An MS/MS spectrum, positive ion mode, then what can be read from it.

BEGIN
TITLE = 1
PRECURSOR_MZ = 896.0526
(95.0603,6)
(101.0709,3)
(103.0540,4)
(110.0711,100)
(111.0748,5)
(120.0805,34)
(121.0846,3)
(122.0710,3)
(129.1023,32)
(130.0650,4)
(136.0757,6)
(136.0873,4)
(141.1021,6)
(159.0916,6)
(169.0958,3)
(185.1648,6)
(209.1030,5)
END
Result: Low-mass fragments fit 129.1023 C6H13N2O+, 120.0805 C8H10N+, 110.0711 C5H8N3+. Possible markers: 120.0805 (phenylalanine immonium), 110.0711 (histidine immonium). Eluted at 16.7 min. CE 50.

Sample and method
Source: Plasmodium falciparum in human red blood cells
MS platform: Thermo Orbitrap Exploris 240
Run details: strain: PfD7-GFP; time: 12 h; health: infected; material: red blood cells; treatment: vehicle (DMSO); chromatography: HILIC; Atlantis Premier BEH Z-HILIC (100 x 2.1mm, 1.7um)
Data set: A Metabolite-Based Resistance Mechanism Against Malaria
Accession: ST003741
